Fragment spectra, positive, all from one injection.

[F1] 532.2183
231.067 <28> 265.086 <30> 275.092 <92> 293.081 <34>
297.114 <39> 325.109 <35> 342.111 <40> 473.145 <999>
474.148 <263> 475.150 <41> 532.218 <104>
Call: Losses from the precursor: C3H9N to 473.145. Formula candidates: C27H34NO10+ (score 0.38, explains 84%). It comes off at 202 s.

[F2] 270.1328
105.070 <107>(C8H9+) 107.050 <999>(C7H7O+) 108.055 <116> 112.112 <362>(C7H14N+)
119.085 <100> 121.102 <101>(C9H13+) 133.102 <103>(C10H13+) 135.046 <213>(C8H7O2+)
135.081 <117>(C9H11O+) 150.068 <538>(C9H10O2+•) 151.072 <106> 155.119 <444>
163.077 <160>(C10H11O2+) 165.091 <225> 178.051 <133> 191.072 <395>
206.120 <129> 268.120 <102>
Call: Tentatively CCOC(=O)CCNC(=O)C(O)C(C)(C)CO (C11H21NO5, [M+Na]+). This ion alone may not settle the call. (p = 0.51). It comes off at 203 s.

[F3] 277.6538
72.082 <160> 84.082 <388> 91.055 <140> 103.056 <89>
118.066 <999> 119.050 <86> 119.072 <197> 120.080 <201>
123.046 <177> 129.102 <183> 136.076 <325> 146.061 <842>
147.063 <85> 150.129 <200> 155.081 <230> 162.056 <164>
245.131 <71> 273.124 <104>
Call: By mass alone: 72.082 C4H10N+. It comes off at 207 s.

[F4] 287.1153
145.077 <71>(C9H9N2+) 158.087 <71> 170.072 <63>(C10H8N3+) 172.088 <999>(C10H10N3+)
173.109 <542>(C11H13N2+) 174.112 <68> 189.106 <48> 190.097 <67>
198.068 <227>(C11H8N3O+ (loss of C3H7NO2)) 198.103 <138>(C12H12N3+ (loss of C2H3NO3)) 200.082 <124>(C11H10N3O+ (loss of C3H5NO2)) 201.055 <62>(C12H9O3+ (loss of C2H6N4))
216.078 <377>(C11H10N3O2+ (loss of C3H5NO)) 216.114 <260>(C12H14N3O+ (loss of C2HNO2)) 243.089 <904>(C12H11N4O2+ (loss of C2H4O)) 244.108 <313>(C13H14N3O2+ (loss of HNCO))
270.089 <50>(C14H12N3O3+ (loss of NH3)) 287.115 <670>(precursor)
Call: Likely 10-(2-hydroxyethyl)-7,8-dimethylbenzo[g]pteridine-2,4-dione, Cc1cc2nc3c(=O)[nH]c(=O)nc-3n(CCO)c2cc1C (C14H14N4O3, [M+H]+). Class: Pteridines and derivatives. (p = 0.77). It comes off at 209 s.
Structure candidates for C14H14N4O3 [M+H]+, most likely first: 10-(2-hydroxyethyl)-7,8-dimethylbenzo[g]pteridine-2,4-dione, Cc1cc2nc3c(=O)[nH]c(=O)nc-3n(CCO)c2cc1C (77%); not listed (23%)

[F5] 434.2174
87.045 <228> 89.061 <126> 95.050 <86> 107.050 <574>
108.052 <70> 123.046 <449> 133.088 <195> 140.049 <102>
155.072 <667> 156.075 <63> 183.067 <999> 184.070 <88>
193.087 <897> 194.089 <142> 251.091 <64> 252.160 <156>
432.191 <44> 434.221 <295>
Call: By mass alone: 123.046 C7H7O2+, 107.050 C7H7O+, 95.050 C6H7O+, 89.061 C4H9O2+, 87.045 C4H7O2+. It comes off at 210 s.

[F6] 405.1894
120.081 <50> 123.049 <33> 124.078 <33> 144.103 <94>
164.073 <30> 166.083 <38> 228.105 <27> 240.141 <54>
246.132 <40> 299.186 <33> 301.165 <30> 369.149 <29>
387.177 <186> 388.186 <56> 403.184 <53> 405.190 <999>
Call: By mass alone: 144.103 C7H14NO2+, 120.081 C8H10N+. Possible markers: 120.081 (phenylalanine immonium). It comes off at 214 s.

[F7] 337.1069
84.083 <86> 86.098 <103> 112.086 <82> 123.045 <101>(C7H7O2+)
126.090 <129> 134.094 <142> 135.083 <116> 136.079 <179>(C5H14NOS+)
137.060 <119> 151.075 <86> 164.071 <143>(C9H10NO2+) 175.123 <140>(C11H15N2+)
181.097 <192> 182.085 <129> 196.099 <999>(C10H14NO3+) 197.082 <370>(C10H13O4+)
259.112 <103>(C11H19N2O3S+ (loss of CH2O4)) 337.107 <84>(precursor)
Call: Tentative composition C12H21N2O7S+. The call may need more than this one scan. (p = 0.60). It comes off at 218 s.
Structure candidates for C12H20N2O7S [M+H]+, most likely first: Glutamyl-S-(C4H7O2)-Cysteine, CC(CSCC(NC(=O)CCC(N)C(=O)O)C(=O)O)C(=O)O (15%); not listed (85%)

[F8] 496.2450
147.046 <54>(C9H7O2+) 149.061 <139>(C9H9O2+) 161.061 <76>(C10H9O2+) 175.040 <343>(C10H7O3+)
191.035 <71>(C10H7O4+) 283.098 <76>(C17H15O4+) 309.075 <76> 325.109 <95>(C19H17O5+)
326.105 <51>(C18H16NO5+) 351.087 <219> 382.164 <51> 408.146 <956>(C23H22NO6+ (loss of C4H12N2))
409.148 <227> 410.151 <50> 425.172 <50>(C23H25N2O6+ (loss of C4H9N)) 478.236 <48>(C27H32N3O5+ (loss of H2O))
479.218 <95>(C27H31N2O6+ (loss of NH3)) 496.246 <999>
Call: Likely formula C27H33N3O6 ([M+H]+, ion C27H34N3O6+). (p = 0.77). It comes off at 218 s.
Structure candidates for C27H33N3O6 [M+H]+, most likely first: COc1ccc2cc1Oc1cc(cc(OC)c1O)C=CC(=O)NCCCCNCCCNC(=O)C=C2 (7%); COc1cc2cc(OC)c1C=CC(=O)NCCCCNCCCNC(=O)C=Cc1ccc(O)c(c1)O2 (4%); COc1cc2ccc1Oc1cc(cc(OC)c1O)C=CC(=O)NCCCCNCCCNC(=O)C=C2 (in silico) (4%); not listed (85%)

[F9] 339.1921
70.067 <65> 91.054 <75>(C7H7+) 120.082 <77>(C8H10N+) 123.045 <71>(C7H7O2+)
126.092 <207>(C7H12NO+) 135.088 <57> 136.076 <125>(C8H10NO+) 137.064 <66>
151.077 <95>(C9H11O2+) 163.089 <185> 164.072 <135>(C9H10NO2+) 175.120 <72>
181.098 <360>(C9H13N2O2+) 182.097 <70>(C13H12N+) 196.099 <999>(C10H14NO3+) 197.084 <250>
256.047 <57> 333.092 <76>
Call: Tentative composition C17H27N2O5+. (p = 0.52). It comes off at 219 s.

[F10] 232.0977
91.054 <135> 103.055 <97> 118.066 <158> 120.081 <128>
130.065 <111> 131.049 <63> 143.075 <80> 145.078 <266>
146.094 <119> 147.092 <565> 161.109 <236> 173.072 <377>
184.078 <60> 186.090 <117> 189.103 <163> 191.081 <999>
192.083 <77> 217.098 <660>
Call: Tentative composition C13H14NO3+. The call may need more than this one scan. Much of the strong signal is not assigned to this ion. It comes off at 219 s.

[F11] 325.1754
83.087 <238>(C6H11+) 123.046 <35> 126.092 <799>(C7H12NO+) 127.095 <60>
136.076 <999>(C8H10NO+) 137.061 <315>(C8H9O2+) 138.065 <51> 154.088 <34>
164.072 <313>(C9H10NO2+) 165.055 <218>(C9H9O3+) 182.082 <507>(C9H12NO3+) 183.067 <37>
183.086 <52> 200.094 <65>(C9H14NO4+) 263.163 <83> 290.139 <43>
297.139 <35> 307.150 <54>
Call: Tentative composition C16H25N2O5+. (p = 0.58). It comes off at 225 s.

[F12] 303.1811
105.070 <46>(C8H9+) 107.087 <54>(C8H11+) 115.076 <161>(C6H11O2+) 119.086 <422>(C9H11+)
120.090 <35> 121.102 <139>(C9H13+) 133.102 <47>(C10H13+) 145.102 <47>(C11H13+)
159.118 <999>(C12H15+) 160.122 <123> 161.133 <192>(C12H17+) 163.113 <100>(C11H15O+)
175.150 <76>(C13H19+) 185.134 <63>(C14H17+) 189.128 <48>(C13H17O+) 203.144 <351>(C14H19O+)
204.147 <54> 221.154 <99>(C14H21O2+ (loss of CH6O4))
Call: Likely formula C15H26O6 ([M+H]+, ion C15H27O6+). (p = 0.70). It comes off at 226 s.

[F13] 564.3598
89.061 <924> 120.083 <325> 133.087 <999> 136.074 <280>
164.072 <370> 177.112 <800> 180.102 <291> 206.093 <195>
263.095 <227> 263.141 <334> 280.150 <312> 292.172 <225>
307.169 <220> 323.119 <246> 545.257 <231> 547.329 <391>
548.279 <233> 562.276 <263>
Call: Tentative composition C24H54NO13+. It comes off at 231 s.

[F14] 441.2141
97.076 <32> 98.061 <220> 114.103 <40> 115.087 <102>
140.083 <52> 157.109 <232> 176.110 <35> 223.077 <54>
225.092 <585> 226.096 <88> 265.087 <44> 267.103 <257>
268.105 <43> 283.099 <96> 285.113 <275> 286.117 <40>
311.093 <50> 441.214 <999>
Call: By mass alone: 115.087 C5H11N2O+, 114.103 C5H12N3+, 98.061 C5H8NO+, 97.076 C5H9N2+. Formula candidates: C23H29N4O5+ (score 0.40, explains 90%). It comes off at 231 s.

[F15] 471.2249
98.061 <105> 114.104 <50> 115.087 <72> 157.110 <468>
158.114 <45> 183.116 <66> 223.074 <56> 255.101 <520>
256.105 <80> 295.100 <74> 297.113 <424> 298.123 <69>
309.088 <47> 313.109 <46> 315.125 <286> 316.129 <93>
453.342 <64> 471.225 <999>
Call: By mass alone: 115.087 C5H11N2O+, 98.061 C5H8NO+. It comes off at 232 s.

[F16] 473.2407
114.103 <301>(C5H12N3+) 131.130 <95>(C5H15N4+) 157.109 <110>(C6H13N4O+) 201.126 <148>(C12H15N3+•)
215.147 <84> 219.069 <123> 229.158 <135>(C14H19N3+•) 243.130 <100>
255.101 <530>(C14H13N3O2+•) 256.112 <87>(C16H16O3+•) 265.090 <85> 297.114 <719>(C18H17O4+)
315.124 <406>(C18H19O5+) 414.195 <121>(C23H28NO6+ (loss of CH5N3)) 455.233 <104>(C24H31N4O5+ (loss of H2O)) 456.208 <125>
471.209 <145> 473.241 <999>(precursor)
Call: Tentative composition C24H33N4O6+. (p = 0.65). It comes off at 234 s.

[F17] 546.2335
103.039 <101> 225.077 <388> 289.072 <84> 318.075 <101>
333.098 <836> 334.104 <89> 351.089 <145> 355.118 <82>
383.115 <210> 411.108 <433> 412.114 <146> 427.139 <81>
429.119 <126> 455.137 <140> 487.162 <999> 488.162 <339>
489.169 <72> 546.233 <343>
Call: Losses from the precursor: C3H9N to 487.162. By mass alone: 103.039 C4H7O3+. It comes off at 235 s.

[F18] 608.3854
89.061 <427>(C4H9O2+) 133.087 <999>(C6H13O3+) 136.078 <116> 164.071 <634>(C9H10NO2+)
177.112 <382> 182.084 <183> 221.140 <91>(C10H21O5+) 291.169 <154>
307.168 <238> 309.185 <140>(C21H25O2+) 329.148 <246>(C15H23NO7+•) 331.164 <374>(C15H25NO7+•)
347.157 <126>(C12H27O11+) 352.129 <92> 439.184 <89> 591.356 <267>
606.297 <94> 608.383 <121>(precursor)
Call: Tentative composition C26H58NO14+. (p = 0.66). It comes off at 235 s.

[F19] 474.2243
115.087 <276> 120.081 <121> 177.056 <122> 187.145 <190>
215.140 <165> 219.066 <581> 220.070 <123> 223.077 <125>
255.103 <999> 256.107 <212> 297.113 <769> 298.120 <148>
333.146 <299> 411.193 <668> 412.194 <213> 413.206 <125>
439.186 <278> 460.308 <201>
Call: By mass alone: 120.081 C8H10N+, 115.087 C5H11N2O+. It comes off at 236 s.

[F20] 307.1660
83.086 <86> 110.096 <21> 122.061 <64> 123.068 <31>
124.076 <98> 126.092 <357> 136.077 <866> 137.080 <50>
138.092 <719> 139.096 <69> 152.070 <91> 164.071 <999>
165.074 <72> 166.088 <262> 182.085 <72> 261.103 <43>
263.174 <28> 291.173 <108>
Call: Formula candidates: C16H23N2O4+ (score 0.55, explains 75%). The first would be C16H22N2O4 as [M+H]+. Under C16H23N2O4+: peaks explained: 166.088 C9H12NO2+, 164.071 C9H10NO2+, 138.092 C8H12NO+, 136.077 C8H10NO+, 126.092 C7H12NO+, 124.076 C7H10NO+, 122.061 C7H8NO+, 83.086 C6H11+. It comes off at 236 s.

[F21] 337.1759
124.076 <163>(C7H10NO+) 126.091 <24> 136.076 <308>(C8H10NO+) 137.081 <23>
148.078 <49> 152.071 <64>(C8H10NO2+) 154.086 <26> 164.072 <999>(C9H10NO2+)
165.075 <100> 166.088 <86>(C9H12NO2+) 182.083 <218>(C9H12NO3+) 194.081 <47>(C10H12NO3+)
212.094 <21> 231.150 <27>
Call: Tentative composition C17H25N2O5+. A better scan would help confirm this. (p = 0.84). It comes off at 240 s.

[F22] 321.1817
83.086 <62>(C6H11+) 105.071 <77>(C8H9+) 107.050 <142>(C7H7O+) 108.081 <274>(C7H10N+)
119.087 <72> 121.068 <58> 126.091 <130>(C7H12NO+) 133.066 <233>(C9H9O+)
136.075 <169> 137.061 <220>(C8H9O2+) 148.080 <61> 164.071 <87>(C9H10NO2+)
173.100 <98> 180.102 <59>(C10H14NO2+) 196.097 <999>(C10H14NO3+) 197.102 <124>
243.120 <61> 250.125 <61>(C17H16NO+ (loss of H9NO3))
Call: Tentative composition C17H25N2O4+. (p = 0.56). It comes off at 240 s.

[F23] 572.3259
128.072 <73>(C6H10NO2+) 135.083 <27> 136.074 <28> 137.060 <28>
182.080 <35> 228.137 <23> 379.195 <25> 456.348 <212>
457.352 <58> 474.359 <999>(C29H48NO4+ (loss of H2O4S)) 475.360 <371> 476.367 <29>
554.313 <238> 555.316 <93> 556.325 <38> 569.302 <27>
570.260 <30> 570.301 <33>
Call: Tentative composition C29H50NO8S+. (p = 0.53). It comes off at 242 s.

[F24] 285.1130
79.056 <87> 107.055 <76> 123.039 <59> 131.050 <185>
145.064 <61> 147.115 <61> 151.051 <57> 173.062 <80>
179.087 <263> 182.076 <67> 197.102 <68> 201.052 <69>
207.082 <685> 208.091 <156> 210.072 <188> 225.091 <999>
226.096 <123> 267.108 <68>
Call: Tentative composition C17H17O4+. The call may need more than this one scan. It comes off at 245 s.

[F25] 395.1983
126.092 <64>(C7H12NO+) 138.091 <65> 144.080 <106> 150.092 <82>(C9H12NO+)
161.061 <90>(C10H9O2+) 187.112 <72>(C13H15O+) 211.099 <67>(C11H15O4+) 212.111 <123>
226.123 <173>(C15H16NO+) 228.115 <91> 256.102 <79> 271.121 <999>(C16H17NO3+•)
272.129 <588>(C16H18NO3+) 273.128 <191> 283.134 <66>(C18H19O3+) 377.286 <95>
378.197 <65> 395.195 <176>(precursor)
Call: Tentative composition C23H27N2O4+. (p = 0.60). It comes off at 246 s.

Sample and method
Source given for the study: food metagenome
Mass spectrometer: maXis
Preparation in this study: Standard ethanol extraction of food; C18 reversed-phase UHPLC, Bruker maXis Impact, positive polarity LC-MS/MS.
Material: food
Extract: ethanol
Method: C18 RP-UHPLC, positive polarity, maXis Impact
Study: GFOP - Food - Plate9 complex
